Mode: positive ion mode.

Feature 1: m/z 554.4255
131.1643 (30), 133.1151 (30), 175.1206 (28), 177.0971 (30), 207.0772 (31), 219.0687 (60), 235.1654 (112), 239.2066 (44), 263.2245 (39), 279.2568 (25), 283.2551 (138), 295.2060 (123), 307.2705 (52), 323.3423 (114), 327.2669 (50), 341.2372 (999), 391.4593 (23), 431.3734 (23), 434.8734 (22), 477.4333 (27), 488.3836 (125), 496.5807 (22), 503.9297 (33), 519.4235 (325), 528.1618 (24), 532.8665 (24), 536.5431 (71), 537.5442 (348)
Composition C28H60NO9+; not identified further. A better scan would help confirm this. Much of the strong signal is not assigned to this ion. It comes off at 1330 s.

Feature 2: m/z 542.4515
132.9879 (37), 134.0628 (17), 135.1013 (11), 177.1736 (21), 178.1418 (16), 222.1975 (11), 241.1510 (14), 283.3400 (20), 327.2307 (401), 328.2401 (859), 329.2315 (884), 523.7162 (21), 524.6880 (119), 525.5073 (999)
Best ion formula, uncertain: C28H62NO8+. The selected precursor is its M+2 isotope peak. It comes off at 1332 s.

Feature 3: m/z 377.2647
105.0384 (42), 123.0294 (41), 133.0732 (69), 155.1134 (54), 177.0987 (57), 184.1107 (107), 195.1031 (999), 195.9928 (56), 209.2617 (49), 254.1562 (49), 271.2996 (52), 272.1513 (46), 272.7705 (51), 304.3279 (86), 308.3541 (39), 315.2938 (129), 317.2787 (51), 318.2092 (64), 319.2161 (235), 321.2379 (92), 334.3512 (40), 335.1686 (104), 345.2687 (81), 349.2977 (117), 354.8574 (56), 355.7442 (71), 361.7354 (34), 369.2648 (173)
Best ion formula, uncertain: C21H38NaO4+. It comes off at 1339 s.

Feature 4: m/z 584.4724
103.0387 (10), 117.0907 (20), 131.0701 (36), 133.0857 (999, C6H13O3+), 175.0960 (12), 177.1119 (291, C8H17O4+), 195.1228 (11), 221.1380 (45, C10H21O5+), 239.1481 (19), 283.1745 (23), 314.1234 (12), 327.2004 (43, C14H31O8+), 371.2272 (130, C16H35O9+), 384.3466 (21), 443.3137 (18), 541.2891 (27)
Best ion formula, uncertain: C30H66NO9+. Class: Organooxygen compounds. It comes off at 1341 s.
Chance of each structure for C30H62O9 [M+NH4]+: 47% CCCCCCCCCCCCCCOCCOCCOCCOCCOCCOCCOCCOCCO; 53% none of these

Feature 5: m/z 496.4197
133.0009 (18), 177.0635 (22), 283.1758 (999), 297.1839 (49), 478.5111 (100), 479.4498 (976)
[M+NH4]+ of C26H54O7; a weak lead is 3,6,9,12,15,18-Hexaoxadotriacontan-1-ol, CCCCCCCCCCCCCCOCCOCCOCCOCCOCCOCCO or something close to it. Much of the strong signal is not assigned to this ion. It comes off at 1349 s.

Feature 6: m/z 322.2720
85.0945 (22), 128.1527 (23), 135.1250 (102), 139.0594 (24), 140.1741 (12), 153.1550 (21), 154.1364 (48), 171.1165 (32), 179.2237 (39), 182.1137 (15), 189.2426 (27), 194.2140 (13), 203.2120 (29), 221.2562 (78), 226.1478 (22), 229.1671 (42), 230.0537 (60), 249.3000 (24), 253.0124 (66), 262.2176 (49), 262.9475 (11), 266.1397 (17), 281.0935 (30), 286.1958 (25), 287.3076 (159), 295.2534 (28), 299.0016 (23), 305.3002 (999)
Composition C18H37NNaO2+; not identified further. This ion alone may not settle the call. Much of the strong signal is not assigned to this ion. It comes off at 1352 s.

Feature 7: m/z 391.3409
105.1339 (22), 107.0698 (55, C4H11O3+), 120.0031 (20), 133.0858 (611), 146.0524 (21), 148.9904 (33), 149.0232 (485), 151.0965 (113, C6H15O4+), 167.0020 (32), 167.0338 (64), 177.1118 (107), 195.1225 (999, C8H19O5+), 217.0521 (18), 270.0656 (17)
[M+H]+ of C22H46O5; a weak lead is 2-[2-[2-(2-tetradecoxyethoxy)ethoxy]ethoxy]ethanol, CCCCCCCCCCCCCCOCCOCCOCCOCCO or something close to it. Class: Organooxygen compounds. It comes off at 1417 s.
Chance of each structure for C22H46O5 [M+H]+: 57% 2-[2-[2-(2-tetradecoxyethoxy)ethoxy]ethoxy]ethanol, CCCCCCCCCCCCCCOCCOCCOCCOCCO; 43% none of these

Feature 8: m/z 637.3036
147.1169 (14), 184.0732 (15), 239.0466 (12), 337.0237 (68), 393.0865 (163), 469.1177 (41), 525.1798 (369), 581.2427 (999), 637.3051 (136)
Tentative formulas, best first: C29H49O15+ (score 0.49, explains 96%); C27H50NaO15+ (score 0.20, explains 100%). Mass differences fit C4H8 to 581.2427. It comes off at 1421 s.

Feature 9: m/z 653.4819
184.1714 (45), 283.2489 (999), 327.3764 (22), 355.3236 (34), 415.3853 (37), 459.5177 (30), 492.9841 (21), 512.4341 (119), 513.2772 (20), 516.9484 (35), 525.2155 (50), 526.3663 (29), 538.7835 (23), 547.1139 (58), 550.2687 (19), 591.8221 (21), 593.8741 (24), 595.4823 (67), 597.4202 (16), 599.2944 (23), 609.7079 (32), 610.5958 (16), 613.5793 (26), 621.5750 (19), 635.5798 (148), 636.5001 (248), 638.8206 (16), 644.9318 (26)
Best ion formula, uncertain: C34H69O11+. A better scan would help confirm this. Much of the strong signal is not assigned to this ion. It comes off at 1429 s.

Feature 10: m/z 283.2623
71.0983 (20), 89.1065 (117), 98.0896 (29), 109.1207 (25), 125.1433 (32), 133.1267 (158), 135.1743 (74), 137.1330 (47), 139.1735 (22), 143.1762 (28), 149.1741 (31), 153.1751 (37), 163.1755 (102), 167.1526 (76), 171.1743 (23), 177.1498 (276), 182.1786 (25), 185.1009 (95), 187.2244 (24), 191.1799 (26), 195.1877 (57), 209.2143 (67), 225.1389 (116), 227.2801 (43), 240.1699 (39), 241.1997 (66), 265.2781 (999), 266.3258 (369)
Best ion formula, uncertain: C18H35O2+. Much of the strong signal is not assigned to this ion. It comes off at 1443 s.

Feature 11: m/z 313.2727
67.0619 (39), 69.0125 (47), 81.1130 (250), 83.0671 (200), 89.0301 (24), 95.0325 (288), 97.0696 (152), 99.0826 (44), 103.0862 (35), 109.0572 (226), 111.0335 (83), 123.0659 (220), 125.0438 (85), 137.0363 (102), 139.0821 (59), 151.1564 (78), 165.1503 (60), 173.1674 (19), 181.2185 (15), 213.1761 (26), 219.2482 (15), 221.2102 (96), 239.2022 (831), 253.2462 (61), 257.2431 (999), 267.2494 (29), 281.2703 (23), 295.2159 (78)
Best ion formula, uncertain: C19H37O3+. Much of the strong signal is not assigned to this ion. It comes off at 1467 s.

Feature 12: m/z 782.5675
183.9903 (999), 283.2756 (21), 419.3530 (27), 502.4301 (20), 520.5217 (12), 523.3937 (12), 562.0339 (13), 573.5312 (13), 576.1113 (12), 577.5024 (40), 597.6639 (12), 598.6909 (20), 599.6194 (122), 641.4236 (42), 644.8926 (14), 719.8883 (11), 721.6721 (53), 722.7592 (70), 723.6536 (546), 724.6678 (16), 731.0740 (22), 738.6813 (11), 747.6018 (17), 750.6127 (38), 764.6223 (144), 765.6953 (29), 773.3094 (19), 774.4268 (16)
Best ion formula, uncertain: C44H81NO8P+. It comes off at 1477 s.

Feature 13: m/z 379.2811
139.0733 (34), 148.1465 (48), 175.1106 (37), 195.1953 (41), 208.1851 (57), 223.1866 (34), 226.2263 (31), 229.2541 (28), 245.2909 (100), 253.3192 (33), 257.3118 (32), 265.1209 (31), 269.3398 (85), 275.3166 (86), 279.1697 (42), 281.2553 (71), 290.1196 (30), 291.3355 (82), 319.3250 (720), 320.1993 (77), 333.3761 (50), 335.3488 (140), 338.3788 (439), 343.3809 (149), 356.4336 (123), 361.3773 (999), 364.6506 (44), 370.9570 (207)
Composition C21H40NaO4+; not identified further. This ion alone may not settle the call. Much of the strong signal is not assigned to this ion. It comes off at 1490 s.

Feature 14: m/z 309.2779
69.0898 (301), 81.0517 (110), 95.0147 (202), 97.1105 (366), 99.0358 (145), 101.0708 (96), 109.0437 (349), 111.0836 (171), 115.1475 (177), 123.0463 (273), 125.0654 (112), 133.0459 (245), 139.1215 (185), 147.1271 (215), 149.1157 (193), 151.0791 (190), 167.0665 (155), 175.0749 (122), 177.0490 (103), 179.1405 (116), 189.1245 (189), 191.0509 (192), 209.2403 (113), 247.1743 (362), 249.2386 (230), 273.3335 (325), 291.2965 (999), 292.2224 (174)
Low-mass fragments fit 115.1475 C8H19+, 101.0708 C4H9N2O+. It comes off at 1504 s.

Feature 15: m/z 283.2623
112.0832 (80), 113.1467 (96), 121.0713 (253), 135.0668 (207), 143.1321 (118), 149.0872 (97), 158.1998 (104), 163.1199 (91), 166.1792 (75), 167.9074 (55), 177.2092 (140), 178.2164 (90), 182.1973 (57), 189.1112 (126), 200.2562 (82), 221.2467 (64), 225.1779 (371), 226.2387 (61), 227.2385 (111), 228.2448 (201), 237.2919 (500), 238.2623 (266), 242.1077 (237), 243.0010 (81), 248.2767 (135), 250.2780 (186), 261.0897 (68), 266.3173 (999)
Best ion formula, uncertain: C18H35O2+. Much of the strong signal is not assigned to this ion. It comes off at 1513 s.

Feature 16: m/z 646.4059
95.0853 (16), 119.0850 (16), 121.0647 (30), 123.0803 (73, C8H11O+), 123.1175 (10), 133.0862 (11), 137.0960 (37), 139.0759 (13), 147.0800 (14), 165.0908 (248, C10H13O2+), 183.1016 (92, C10H15O3+), 184.0730 (365, C5H15NO4P+), 185.0772 (16), 208.1331 (14), 239.1275 (84, C13H19O4+), 255.1221 (25), 267.2679 (12), 294.3144 (29), 310.3113 (19), 341.3045 (118, C21H41O3+), 392.2917 (16), 395.3146 (85, C24H43O4+), 505.3885 (999, C31H53O5+), 587.3307 (16)
Best ion formula, uncertain: C33H61NO9P+. It comes off at 1538 s.

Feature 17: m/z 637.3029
147.1166 (112, C11H15+), 163.0146 (14), 184.0727 (118, C9H12O4+•), 189.1625 (13), 239.0460 (88, C11H12O4P+), 240.2309 (11), 248.1583 (10), 260.9901 (14), 271.9240 (11), 295.1089 (47, C15H20O4P+), 337.0230 (561, C11H15O8P2+), 393.0855 (672, C15H23O8P2+), 413.0564 (17), 424.2824 (11), 469.1161 (225, C21H27O8P2+), 525.1785 (831, C25H35O8P2+), 581.2415 (999, C29H43O8P2+), 637.2993 (30, C33H51O8P2+ (precursor))
[M+H]+ of C33H50O8P2; a weak lead is CC(C)(C)c1ccc(OP2(=O)OCC3(CO2)COP(=O)(Oc2ccc(C(C)(C)C)cc2C(C)(C)C)OC3)c(C(C)(C)C)c1 or something close to it. Class: Organic phosphoric acids and derivatives. It comes off at 1555 s.
Chance of each structure for C33H50O8P2 [M+H]+: 38% CC(C)(C)c1ccc(OP2(=O)OCC3(CO2)COP(=O)(Oc2ccc(C(C)(C)C)cc2C(C)(C)C)OC3)c(C(C)(C)C)c1; 62% none of these

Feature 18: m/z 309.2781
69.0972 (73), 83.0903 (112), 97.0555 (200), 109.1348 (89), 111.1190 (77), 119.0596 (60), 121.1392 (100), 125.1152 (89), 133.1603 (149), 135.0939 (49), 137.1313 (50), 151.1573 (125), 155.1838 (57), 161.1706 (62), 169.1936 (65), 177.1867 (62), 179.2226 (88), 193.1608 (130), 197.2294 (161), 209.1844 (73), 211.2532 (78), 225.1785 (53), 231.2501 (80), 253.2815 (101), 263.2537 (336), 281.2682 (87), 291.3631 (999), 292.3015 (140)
Best ion formula, uncertain: C20H37O2+. Much of the strong signal is not assigned to this ion. It comes off at 1563 s.

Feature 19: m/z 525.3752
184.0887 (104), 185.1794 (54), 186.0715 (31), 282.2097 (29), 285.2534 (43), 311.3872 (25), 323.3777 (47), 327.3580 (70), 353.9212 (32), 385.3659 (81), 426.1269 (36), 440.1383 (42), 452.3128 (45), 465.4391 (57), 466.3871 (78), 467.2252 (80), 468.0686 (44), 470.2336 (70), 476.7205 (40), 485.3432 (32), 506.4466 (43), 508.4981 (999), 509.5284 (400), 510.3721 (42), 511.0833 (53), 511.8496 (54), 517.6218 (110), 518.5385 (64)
Best ion formula, uncertain: C26H55NO7P+. The selected precursor is its M+1 isotope peak. It comes off at 1565 s.

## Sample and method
Organism or sample type: Papio anubis
Acquired on: LTQ Orbitrap Velos (Thermo Scientific)
Material: fetal cardiac tissue
Study: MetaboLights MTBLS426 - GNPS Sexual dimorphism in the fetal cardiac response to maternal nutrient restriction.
